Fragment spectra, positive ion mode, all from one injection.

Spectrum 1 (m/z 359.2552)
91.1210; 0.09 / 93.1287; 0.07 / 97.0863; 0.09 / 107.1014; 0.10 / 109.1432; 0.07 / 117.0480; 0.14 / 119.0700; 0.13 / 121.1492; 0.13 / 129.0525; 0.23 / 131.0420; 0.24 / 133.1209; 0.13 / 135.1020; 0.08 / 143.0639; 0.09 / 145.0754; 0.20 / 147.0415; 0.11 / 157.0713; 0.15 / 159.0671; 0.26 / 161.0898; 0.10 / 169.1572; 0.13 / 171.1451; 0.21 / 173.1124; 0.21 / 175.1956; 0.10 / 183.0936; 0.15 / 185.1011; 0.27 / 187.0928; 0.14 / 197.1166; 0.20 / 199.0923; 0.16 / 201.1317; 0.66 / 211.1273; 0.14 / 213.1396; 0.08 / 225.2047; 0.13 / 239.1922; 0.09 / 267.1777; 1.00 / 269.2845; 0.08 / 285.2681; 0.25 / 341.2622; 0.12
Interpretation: Tentative composition C23H35O3+. Much of the strong signal is not assigned to this ion. Eluted at 2183 s.

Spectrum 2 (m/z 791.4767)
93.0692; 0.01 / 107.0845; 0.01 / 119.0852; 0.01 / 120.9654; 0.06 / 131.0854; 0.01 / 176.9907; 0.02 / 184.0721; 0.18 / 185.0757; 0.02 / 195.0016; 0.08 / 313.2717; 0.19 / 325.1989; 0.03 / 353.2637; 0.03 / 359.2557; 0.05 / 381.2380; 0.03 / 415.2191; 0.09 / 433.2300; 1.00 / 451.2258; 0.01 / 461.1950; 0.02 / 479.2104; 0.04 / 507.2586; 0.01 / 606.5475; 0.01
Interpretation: C42H73NaO10P+; most likely C42H73O10P as [M+Na]+. No structure assigned. Confidence 0.71. Eluted at 2192 s.
Fragment ions: 184.0721 C9H12O4+• | 195.0016 C3H9NaO6P+ | 313.2717 C19H37O3+ | 359.2557 C23H35O3+ | 415.2191 C19H37NaO6P+ | 433.2300 C19H39NaO7P+

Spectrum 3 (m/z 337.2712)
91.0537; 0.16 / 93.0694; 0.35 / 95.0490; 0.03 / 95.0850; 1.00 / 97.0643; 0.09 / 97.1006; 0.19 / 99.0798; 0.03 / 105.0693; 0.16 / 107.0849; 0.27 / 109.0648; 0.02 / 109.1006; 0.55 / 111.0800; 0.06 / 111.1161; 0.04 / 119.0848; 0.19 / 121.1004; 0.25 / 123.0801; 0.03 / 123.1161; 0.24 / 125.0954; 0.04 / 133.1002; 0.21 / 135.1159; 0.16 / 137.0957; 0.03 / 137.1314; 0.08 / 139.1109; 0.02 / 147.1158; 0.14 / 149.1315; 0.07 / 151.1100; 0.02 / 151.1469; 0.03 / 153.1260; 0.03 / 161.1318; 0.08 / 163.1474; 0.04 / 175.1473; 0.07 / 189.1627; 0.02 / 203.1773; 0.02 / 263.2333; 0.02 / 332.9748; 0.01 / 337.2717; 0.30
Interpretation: Tentatively the lipid MG 18:2 (C21H38O4, [M+H-H2O]+). Confidence 0.57. Eluted at 2153 s.
Fragment ions: 91.0537 C7H7+ | 93.0694 C7H9+ | 95.0850 C7H11+ | 97.0643 C6H9O+ | 97.1006 C7H13+ | 105.0693 C8H9+ | 107.0849 C8H11+ | 109.1006 C8H13+ | 111.0800 C7H11O+ | 119.0848 C9H11+ | 121.1004 C9H13+ | 123.1161 C9H15+ | 125.0954 C8H13O+ | 133.1002 C10H13+ | 135.1159 C10H15+ | 137.1314 C10H17+ | 147.1158 C11H15+ | 149.1315 C11H17+ | 161.1318 C12H17+ | 163.1474 C12H19+ | 175.1473 C13H19+ | 337.2717 precursor

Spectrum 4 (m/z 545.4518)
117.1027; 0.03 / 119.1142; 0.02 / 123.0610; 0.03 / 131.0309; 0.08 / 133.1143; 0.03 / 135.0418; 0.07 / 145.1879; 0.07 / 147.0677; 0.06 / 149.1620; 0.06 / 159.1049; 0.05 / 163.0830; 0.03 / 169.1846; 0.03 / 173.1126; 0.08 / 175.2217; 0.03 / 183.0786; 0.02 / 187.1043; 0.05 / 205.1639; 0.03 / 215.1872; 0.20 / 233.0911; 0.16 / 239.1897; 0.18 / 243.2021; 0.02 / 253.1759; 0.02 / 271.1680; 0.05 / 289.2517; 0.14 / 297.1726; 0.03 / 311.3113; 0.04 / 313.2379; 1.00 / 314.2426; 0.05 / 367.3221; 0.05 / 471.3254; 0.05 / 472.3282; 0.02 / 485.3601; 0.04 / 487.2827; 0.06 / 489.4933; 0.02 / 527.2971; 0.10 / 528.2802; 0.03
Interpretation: Ion formula C35H61O4+; adduct and structure open. A better scan would help confirm this. Eluted at 2176 s.

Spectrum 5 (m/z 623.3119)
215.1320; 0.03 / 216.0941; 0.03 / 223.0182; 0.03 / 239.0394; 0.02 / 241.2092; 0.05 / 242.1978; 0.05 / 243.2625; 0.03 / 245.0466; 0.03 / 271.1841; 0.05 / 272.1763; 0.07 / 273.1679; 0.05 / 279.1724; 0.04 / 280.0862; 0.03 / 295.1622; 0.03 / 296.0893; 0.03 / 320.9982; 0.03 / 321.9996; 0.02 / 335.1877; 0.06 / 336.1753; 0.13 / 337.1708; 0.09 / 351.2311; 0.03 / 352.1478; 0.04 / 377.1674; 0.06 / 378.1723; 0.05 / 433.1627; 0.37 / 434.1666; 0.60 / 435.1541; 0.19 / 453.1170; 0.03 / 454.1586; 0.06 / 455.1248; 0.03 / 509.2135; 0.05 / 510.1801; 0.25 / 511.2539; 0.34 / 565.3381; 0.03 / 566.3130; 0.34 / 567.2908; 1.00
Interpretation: Tentative composition C33H51O7P2+. The selected precursor is its M+2 isotope peak. Eluted at 2135 s.

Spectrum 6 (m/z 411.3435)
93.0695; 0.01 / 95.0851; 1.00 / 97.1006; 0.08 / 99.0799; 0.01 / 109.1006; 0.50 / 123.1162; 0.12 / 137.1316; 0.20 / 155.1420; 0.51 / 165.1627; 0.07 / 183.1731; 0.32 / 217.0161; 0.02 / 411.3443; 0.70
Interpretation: Tentative composition C25H47O4+. Eluted at 2132 s.
Fragment ions: 95.0851 C7H11+ | 97.1006 C7H13+ | 109.1006 C8H13+ | 123.1162 C9H15+ | 137.1316 C10H17+ | 155.1420 C10H19O+ | 165.1627 C12H21+ | 183.1731 C12H23O+ | 411.3443 precursor

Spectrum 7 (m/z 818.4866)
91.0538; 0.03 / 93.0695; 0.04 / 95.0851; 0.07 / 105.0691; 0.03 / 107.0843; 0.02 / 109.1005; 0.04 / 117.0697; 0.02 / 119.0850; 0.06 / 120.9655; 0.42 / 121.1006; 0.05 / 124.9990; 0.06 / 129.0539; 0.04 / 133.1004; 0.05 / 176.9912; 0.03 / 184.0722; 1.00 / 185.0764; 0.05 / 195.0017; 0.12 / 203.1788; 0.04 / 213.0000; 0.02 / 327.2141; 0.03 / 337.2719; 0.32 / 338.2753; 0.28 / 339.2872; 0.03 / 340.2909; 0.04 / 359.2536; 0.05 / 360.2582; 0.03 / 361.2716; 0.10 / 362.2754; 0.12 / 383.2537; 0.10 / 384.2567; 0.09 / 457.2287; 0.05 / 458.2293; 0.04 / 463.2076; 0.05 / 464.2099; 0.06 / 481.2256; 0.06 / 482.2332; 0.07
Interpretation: Small ions: 119.0850 C9H11+, 95.0851 C7H11+. Eluted at 2158 s.

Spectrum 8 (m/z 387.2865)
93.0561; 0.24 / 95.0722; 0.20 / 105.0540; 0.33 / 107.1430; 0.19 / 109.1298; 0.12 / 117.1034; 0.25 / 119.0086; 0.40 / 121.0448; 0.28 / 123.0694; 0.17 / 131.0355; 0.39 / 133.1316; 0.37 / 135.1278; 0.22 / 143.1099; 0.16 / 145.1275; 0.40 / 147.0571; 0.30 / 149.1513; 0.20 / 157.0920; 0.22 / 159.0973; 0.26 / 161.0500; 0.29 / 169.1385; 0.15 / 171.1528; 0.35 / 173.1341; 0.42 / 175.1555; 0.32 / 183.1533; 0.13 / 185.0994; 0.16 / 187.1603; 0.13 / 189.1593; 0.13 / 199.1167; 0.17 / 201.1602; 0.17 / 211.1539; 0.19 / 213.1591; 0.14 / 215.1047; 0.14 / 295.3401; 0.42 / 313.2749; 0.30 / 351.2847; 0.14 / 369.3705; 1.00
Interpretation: Ion formula C25H39O3+; adduct and structure open. A better scan would help confirm this. Much of the strong signal is not assigned to this ion. Eluted at 2177 s.

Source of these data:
Organism or sample type: Mus musculus
This injection: material: lung; method: LC-MS/MS lipidomics, HSS T3 column, Velos Orbitrap, positive mode; strain: C57BL/6J
Data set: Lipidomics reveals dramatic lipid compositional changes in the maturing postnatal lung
